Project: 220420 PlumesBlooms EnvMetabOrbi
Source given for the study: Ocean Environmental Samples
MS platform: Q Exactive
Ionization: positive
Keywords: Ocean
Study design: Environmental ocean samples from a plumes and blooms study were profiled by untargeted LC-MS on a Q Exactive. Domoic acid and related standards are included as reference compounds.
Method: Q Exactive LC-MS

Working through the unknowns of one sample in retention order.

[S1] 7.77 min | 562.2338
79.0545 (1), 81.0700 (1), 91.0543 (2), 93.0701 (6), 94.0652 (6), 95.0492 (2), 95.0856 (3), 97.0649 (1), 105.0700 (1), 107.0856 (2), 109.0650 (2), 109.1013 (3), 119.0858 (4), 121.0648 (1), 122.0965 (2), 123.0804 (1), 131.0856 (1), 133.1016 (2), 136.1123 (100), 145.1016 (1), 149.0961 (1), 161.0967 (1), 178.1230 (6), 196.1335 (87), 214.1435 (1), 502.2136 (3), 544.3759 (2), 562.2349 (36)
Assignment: Formula candidates: C21H40NO16+ 0.82; C34H32N3O5+ 0.15. Assuming C21H40NO16+: main product ions: 196.1335 C11H18NO2+, 178.1230 C11H16NO+, 136.1123 C9H14N+, 119.0858 C9H11+, 94.0652 C6H8N+, 93.0701 C7H9+. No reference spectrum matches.

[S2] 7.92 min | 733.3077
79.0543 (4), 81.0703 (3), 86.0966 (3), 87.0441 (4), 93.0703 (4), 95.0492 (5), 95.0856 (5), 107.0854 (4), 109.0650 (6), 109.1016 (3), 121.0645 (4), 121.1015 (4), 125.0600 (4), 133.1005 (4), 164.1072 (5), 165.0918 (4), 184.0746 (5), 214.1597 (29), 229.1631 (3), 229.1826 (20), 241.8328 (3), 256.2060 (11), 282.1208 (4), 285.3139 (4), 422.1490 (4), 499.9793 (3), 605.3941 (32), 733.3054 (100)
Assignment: By mass alone: 164.1072 C10H14NO+, 125.0600 C7H9O2+, 121.1015 C9H13+, 121.0645 C8H9O+, 109.1016 C8H13+, 109.0650 C7H9O+, 107.0854 C8H11+, 95.0856 C7H11+, 95.0492 C6H7O+, 93.0703 C7H9+, 87.0441 C4H7O2+, 86.0966 C5H12N+, 81.0703 C6H9+, 79.0543 C6H7+. No formula scored well. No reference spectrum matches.

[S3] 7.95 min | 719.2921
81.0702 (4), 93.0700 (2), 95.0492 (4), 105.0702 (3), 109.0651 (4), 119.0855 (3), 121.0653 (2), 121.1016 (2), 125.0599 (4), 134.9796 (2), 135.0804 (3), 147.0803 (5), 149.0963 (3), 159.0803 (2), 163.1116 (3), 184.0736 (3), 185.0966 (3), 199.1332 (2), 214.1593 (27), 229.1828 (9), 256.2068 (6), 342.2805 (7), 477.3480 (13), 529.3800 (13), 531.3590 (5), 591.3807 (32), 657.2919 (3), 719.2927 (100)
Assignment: By mass alone: 163.1116 C11H15O+, 159.0803 C11H11O+, 149.0963 C10H13O+, 135.0804 C9H11O+, 125.0599 C7H9O2+, 121.1016 C9H13+, 121.0653 C8H9O+, 119.0855 C9H11+, 109.0651 C7H9O+, 105.0702 C8H9+, 95.0492 C6H7O+, 93.0700 C7H9+, 81.0702 C6H9+. No formula scored well. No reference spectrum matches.

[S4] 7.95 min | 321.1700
95.0857 (29, C7H11+), 97.0649 (23, C6H9O+), 107.0856 (31, C8H11+), 109.0648 (23, C7H9O+), 119.0856 (25, C9H11+), 123.0806 (24, C8H11O+ loss of C10H14O4), 133.1014 (24, C10H13+ loss of C8H12O5), 145.1012 (23, C11H13+ loss of C7H12O5), 151.0757 (36, C9H11O2+ loss of C9H14O3), 155.1067 (42, C9H15O2+ loss of C9H10O3), 159.1172 (24, C12H15+ loss of C6H10O5), 173.0961 (25, C12H13O+ loss of C6H12O4), 175.1122 (23, C12H15O+ loss of C6H10O4), 187.1119 (26, C13H15O+ loss of C5H10O4), 193.1226 (28, C12H17O2+ loss of C6H8O3), 201.1274 (33, C14H17O+ loss of C4H8O4), 215.1431 (29, C15H19O+ loss of C3H6O4), 219.1382 (47, C14H19O2+ loss of C4H6O3), 220.1416 (74), 243.1382 (52, C16H19O2+ loss of C2H6O3), 257.1538 (34, C17H21O2+ loss of CH2O2 + H2O), 261.1488 (45, C16H21O3+ loss of C2H4O2), 275.1641 (39, C17H23O3+ loss of CH2O2), 285.1486 (26, C18H21O3+ loss of 2 H2O), 289.1441 (30, C17H21O4+ loss of CH4O), 303.1595 (64, C18H23O4+ loss of H2O), 303.1958 (29), 321.1700 (100, precursor)
Assignment: C18H25O5+; most likely C18H24O5 as [M+H]+. No structure assigned.

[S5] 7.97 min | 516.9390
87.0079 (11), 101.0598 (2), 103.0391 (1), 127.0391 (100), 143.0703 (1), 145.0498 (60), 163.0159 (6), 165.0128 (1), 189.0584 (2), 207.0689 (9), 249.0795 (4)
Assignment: By mass alone: 145.0498 C6H9O4+, 127.0391 C6H7O3+, 87.0079 C3H3O3+. No formula scored well. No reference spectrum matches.

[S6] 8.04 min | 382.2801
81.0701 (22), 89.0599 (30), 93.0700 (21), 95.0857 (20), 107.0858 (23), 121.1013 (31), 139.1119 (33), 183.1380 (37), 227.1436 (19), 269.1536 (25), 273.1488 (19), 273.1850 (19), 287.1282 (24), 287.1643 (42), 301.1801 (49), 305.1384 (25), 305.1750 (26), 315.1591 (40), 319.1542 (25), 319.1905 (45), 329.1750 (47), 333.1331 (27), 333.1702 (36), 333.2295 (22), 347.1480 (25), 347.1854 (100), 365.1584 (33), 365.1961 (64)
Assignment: Best ion formula, uncertain: C18H40NO7+. The call may need more than this one scan. Some main peaks are unassigned, so the spectrum may be mixed.

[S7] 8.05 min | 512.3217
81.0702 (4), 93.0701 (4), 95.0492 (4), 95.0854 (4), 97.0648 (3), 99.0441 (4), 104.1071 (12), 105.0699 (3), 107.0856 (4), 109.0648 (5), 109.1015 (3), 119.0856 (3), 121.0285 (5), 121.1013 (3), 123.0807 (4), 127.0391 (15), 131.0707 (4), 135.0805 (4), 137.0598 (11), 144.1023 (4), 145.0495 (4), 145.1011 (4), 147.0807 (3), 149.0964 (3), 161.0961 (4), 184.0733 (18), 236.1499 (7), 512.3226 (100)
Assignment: By mass alone: 149.0964 C10H13O+, 145.1011 C11H13+, 145.0495 C6H9O4+, 144.1023 C7H14NO2+, 137.0598 C8H9O2+, 135.0805 C9H11O+, 131.0707 C6H11O3+, 127.0391 C6H7O3+, 123.0807 C8H11O+, 121.1013 C9H13+, 119.0856 C9H11+, 109.1015 C8H13+, 109.0648 C7H9O+, 107.0856 C8H11+, 105.0699 C8H9+, 104.1071 C5H14NO+, 99.0441 C5H7O2+, 97.0648 C6H9O+, 95.0854 C7H11+, 95.0492 C6H7O+, 93.0701 C7H9+, 81.0702 C6H9+. No formula scored well. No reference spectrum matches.

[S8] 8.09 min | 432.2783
81.0701 (33, C6H9+), 83.0494 (27, C5H7O+), 93.0699 (15, C7H9+), 95.0493 (13, C6H7O+), 95.0856 (41, C7H11+), 97.0653 (10, C6H9O+), 107.0857 (18, C8H11+), 109.0650 (18, C7H9O+), 109.1013 (27, C8H13+), 119.0858 (14, C9H11+), 121.1013 (27, C9H13+), 123.0806 (16, C8H11O+), 123.1170 (19, C9H15+), 126.0221 (100, C2H8NO3S+), 133.1015 (13, C10H13+), 135.0806 (14, C9H11O+), 135.1169 (15, C10H15+), 145.1014 (11, C11H13+), 151.0755 (11, C9H11O2+), 159.0799 (10, C11H11O+), 163.1122 (17, C11H15O+), 177.0913 (10, C11H13O2+), 195.1014 (12, C11H15O3+), 208.0640 (26, C7H14NO4S+), 397.2041 (20), 400.2112 (12), 414.2725 (12), 415.2195 (17)
Assignment: Best ion formula, uncertain: C22H42NO5S+.

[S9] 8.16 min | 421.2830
81.0703 (20, C6H9+), 91.0544 (16, C7H7+), 93.0702 (20, C7H9+), 94.0653 (30, C6H8N+), 95.0493 (24, C6H7O+), 95.0857 (23, C7H11+), 105.0702 (16, C8H9+), 107.0857 (27, C8H11+), 109.0648 (14, C7H9O+), 109.1013 (15, C8H13+), 119.0855 (18, C9H11+), 121.0650 (14, C8H9O+), 121.1013 (18, C9H13+), 123.0442 (26, C7H7O2+), 133.1014 (24, C10H13+), 137.0963 (14, C9H13O+), 145.1013 (14, C11H13+), 149.0962 (16, C10H13O+), 157.1015 (14, C12H13+), 161.0962 (18, C11H13O+), 173.0959 (16, C12H13O+), 191.1073 (15, C12H15O2+), 255.1381 (14), 262.2534 (100, C18H32N+ loss of C2H10NO5P), 371.1852 (17), 385.2017 (15), 386.2046 (16), 403.2139 (30)
Assignment: C20H42N2O5P+; most likely C20H41N2O5P as [M+H]+. No structure assigned. Likely class: Organic phosphoric acids and derivatives. This scan alone may not settle the call.
Chance of each structure for C20H41N2O5P [M+H]+: 0.13 CCCCCCCCCC=CCCC=CC(O)C(N)COP(=O)(O)OCCN (in silico) | 0.87 other

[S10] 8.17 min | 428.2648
107.0857 (29, C8H11+), 115.0754 (37, C6H11O2+), 133.1013 (28, C10H13+), 135.0805 (32, C9H11O+), 143.0705 (96, C7H11O3+), 161.0962 (28, C11H13O+), 163.1121 (38, C11H15O+), 187.1118 (30, C13H15O+), 195.1017 (28, C11H15O3+), 223.0964 (100, C12H15O4+), 245.1176 (63), 255.1385 (33), 273.1145 (31), 273.1488 (30), 277.1437 (92), 287.1645 (32), 301.1435 (36), 305.1386 (48), 315.1593 (47, C19H23O4+ loss of C3H15NO3), 329.1754 (31, C20H25O4+ loss of C2H13NO3), 333.1704 (50, C19H25O5+ loss of C3H13NO2), 343.1917 (30, C21H27O4+ loss of CH11NO3), 361.1644 (50), 361.2023 (30, C21H29O5+ loss of CH9NO2), 379.1757 (59), 393.1901 (45), 393.2280 (50, C22H33O6+ loss of H2O + NH3), 411.2055 (28)
Assignment: Best ion formula, uncertain: C22H38NO7+.

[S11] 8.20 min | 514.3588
79.0545 (13, C6H7+), 81.0702 (37, C6H9+), 85.0287 (12, C4H5O2+), 86.0967 (100), 89.0599 (64, C4H9O2+), 93.0701 (25, C7H9+), 95.0494 (18, C6H7O+), 95.0857 (27, C7H11+), 97.0649 (17, C6H9O+), 99.0441 (15, C5H7O2+), 107.0855 (15, C8H11+), 109.0648 (17, C7H9O+), 109.1013 (18, C8H13+), 119.0856 (13, C9H11+), 121.1012 (38, C9H13+), 123.0805 (13, C8H11O+), 123.1170 (13, C9H15+), 132.1020 (74), 133.0860 (48, C6H13O3+), 133.1009 (12, C10H13+), 135.0805 (17, C9H11O+), 139.1118 (73, C9H15O+), 149.0963 (14, C10H13O+), 161.0968 (11, C11H13O+), 171.1380 (17, C10H19O2+), 175.1113 (11, C12H15O+), 177.1138 (12), 183.1381 (41, C11H19O2+)
Assignment: Best ion formula, uncertain: C24H52NO10+. The call may need more than this one scan.

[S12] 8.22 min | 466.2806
81.0701 (35, C6H9+), 95.0494 (36, C6H7O+), 95.0858 (38, C7H11+), 105.0702 (35, C8H9+), 107.0857 (37, C8H11+), 109.0651 (46, C7H9O+), 109.1012 (32, C8H13+), 119.0856 (42, C9H11+), 121.1013 (33, C9H13+), 133.1012 (34, C10H13+), 135.0806 (95, C9H11O+), 145.1014 (32, C11H13+), 163.0757 (32, C10H11O2+), 165.0907 (31, C10H13O2+), 171.1166 (35, C13H15+), 179.1069 (100, C11H15O2+), 203.1067 (34, C13H15O2+), 223.1321 (80, C13H19O3+), 353.1752 (30, C22H25O4+ loss of C3H15NO3), 371.1850 (44, C22H27O5+ loss of C3H13NO2), 385.1991 (47), 399.1788 (38), 403.2136 (36), 413.1887 (38), 413.2336 (35, C25H33O5+ loss of 2 H2O + NH3), 417.1930 (45), 431.2033 (81), 449.2146 (49)
Assignment: C25H40NO7+; most likely C25H36O7 as [M+NH4]+. No structure assigned.

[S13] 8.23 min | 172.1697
116.1070 (19, C6H14NO+ loss of C4H8), 130.1591 (21, C8H20N+ loss of C2H2O), 172.1696 (100, precursor)
Assignment: C10H22NO+; most likely C10H21NO as [M+H]+. No structure assigned.
Chance of each structure for C10H21NO [M+H]+: 0.39 N,N-Dibutylacetamide, CCCCN(CCCC)C(C)=O | 0.61 other

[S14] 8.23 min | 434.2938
81.0702 (13, C6H9+), 83.0858 (9, C6H11+), 93.0700 (4, C7H9+), 95.0856 (17, C7H11+), 97.1013 (7, C7H13+), 105.0701 (4), 107.0857 (6, C8H11+), 108.0116 (4), 109.1013 (14, C8H13+), 111.1169 (4), 119.0859 (4, C9H11+), 121.1014 (5, C9H13+), 123.1170 (13, C9H15+), 126.0221 (100, C2H8NO3S+), 135.1170 (4, C10H15+), 137.1325 (5, C10H17+), 147.1171 (4, C11H15+), 149.1327 (3), 161.1327 (4, C12H17+), 273.2577 (4, C20H33+ loss of C2H11NO5S), 278.1421 (5, C12H24NO4S+ loss of C10H20O), 290.1423 (4, C13H24NO4S+ loss of C9H20O), 291.2688 (9, C20H35O+ loss of C2H9NO4S), 399.1721 (4), 399.2255 (4), 416.2838 (37, C22H42NO4S+ loss of H2O), 417.1846 (3), 417.2755 (3)
Assignment: A weak lead: FA 20:1;O amide of taurine, C22H43NO5S, [M+H]+.

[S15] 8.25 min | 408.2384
81.0701 (25, C6H9+), 95.0856 (29, C7H11+), 107.0858 (33, C8H11+), 109.0651 (26, C7H9O+), 121.1012 (26, C9H13+), 123.0805 (26, C8H11O+), 133.1011 (31, C10H13+), 145.1012 (26, C11H13+), 159.1171 (24, C12H15+), 165.0913 (25, C10H13O2+), 255.1383 (33), 269.1539 (29), 273.1489 (26, C17H21O3+ loss of C5H13NO3), 283.1328 (25), 287.1644 (33, C18H23O3+ loss of C4H11NO3), 297.1489 (47, C19H21O3+ loss of C3H13NO3), 301.1440 (38), 315.1595 (65, C19H23O4+ loss of C3H11NO2), 329.1752 (47, C20H25O4+ loss of C2H9NO2), 333.1701 (42, C19H25O5+ loss of C3H9NO), 343.1546 (52), 347.1857 (62, C20H27O5+ loss of C2H7NO), 357.1695 (39), 357.2073 (27), 361.1650 (84), 375.1798 (100), 375.2183 (44), 393.1911 (81)
Assignment: Best ion formula, uncertain: C22H34NO6+.

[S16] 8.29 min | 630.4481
79.0546 (6, C6H7+), 81.0700 (8, C6H9+), 93.0701 (6, C7H9+), 95.0493 (12, C6H7O+), 95.0857 (9, C7H11+), 98.0967 (13, C6H12N+), 104.1072 (10, C5H14NO+), 105.0701 (9, C8H9+), 107.0856 (7, C8H11+), 109.0649 (8, C7H9O+), 119.0858 (8, C9H11+), 121.0652 (6, C8H9O+), 123.0807 (8, C8H11O+), 124.0759 (7, C7H10NO+), 124.1123 (6, C8H14N+), 131.0861 (6, C10H11+), 133.1014 (8, C10H13+), 135.0804 (9, C9H11O+), 137.0598 (5, C8H9O2+), 145.1014 (8, C11H13+), 147.0807 (6, C10H11O+), 151.0753 (6, C9H11O2+), 168.1385 (9, C10H18NO+), 173.0964 (6, C12H13O+), 258.1862 (6, C17H24NO+), 594.4260 (9, C36H56N3O4+ loss of 2 H2O), 612.4395 (21, C36H58N3O5+ loss of H2O), 630.4488 (100, precursor)
Assignment: C36H60N3O6+; most likely C36H59N3O6 as [M+H]+. No structure assigned.

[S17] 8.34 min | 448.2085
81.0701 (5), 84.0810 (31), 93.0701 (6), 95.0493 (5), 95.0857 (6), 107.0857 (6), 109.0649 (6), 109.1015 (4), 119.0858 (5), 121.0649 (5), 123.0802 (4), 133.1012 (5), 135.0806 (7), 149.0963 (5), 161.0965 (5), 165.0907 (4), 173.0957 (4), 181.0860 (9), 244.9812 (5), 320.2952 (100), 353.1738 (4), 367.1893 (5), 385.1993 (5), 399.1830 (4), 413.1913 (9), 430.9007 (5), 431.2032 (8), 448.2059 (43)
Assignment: By mass alone: 149.0963 C10H13O+, 135.0806 C9H11O+, 121.0649 C8H9O+, 109.0649 C7H9O+, 107.0857 C8H11+, 95.0857 C7H11+, 93.0701 C7H9+, 84.0810 C5H10N+, 81.0701 C6H9+. No formula scored well. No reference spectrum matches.

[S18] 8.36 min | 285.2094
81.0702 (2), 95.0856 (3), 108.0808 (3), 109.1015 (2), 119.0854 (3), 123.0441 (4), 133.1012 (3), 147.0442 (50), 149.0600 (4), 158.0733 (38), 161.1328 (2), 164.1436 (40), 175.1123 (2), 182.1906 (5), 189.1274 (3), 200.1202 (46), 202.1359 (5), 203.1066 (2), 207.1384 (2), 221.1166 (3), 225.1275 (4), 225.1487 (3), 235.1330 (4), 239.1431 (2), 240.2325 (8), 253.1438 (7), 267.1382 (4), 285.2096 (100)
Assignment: By mass alone: 164.1436 C11H18N+, 108.0808 C7H10N+, 95.0856 C7H11+. No formula scored well. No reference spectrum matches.

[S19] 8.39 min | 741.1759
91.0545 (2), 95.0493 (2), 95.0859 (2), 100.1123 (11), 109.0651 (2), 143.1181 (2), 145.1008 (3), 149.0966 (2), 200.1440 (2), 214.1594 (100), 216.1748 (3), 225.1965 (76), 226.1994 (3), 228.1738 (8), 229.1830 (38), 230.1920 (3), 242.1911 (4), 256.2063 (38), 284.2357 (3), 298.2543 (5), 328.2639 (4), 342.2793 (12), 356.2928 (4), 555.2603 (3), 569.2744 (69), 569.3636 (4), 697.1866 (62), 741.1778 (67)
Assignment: Mass differences fit CO2 to 697.1866. By mass alone: 100.1123 C6H14N+. No formula scored well. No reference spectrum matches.
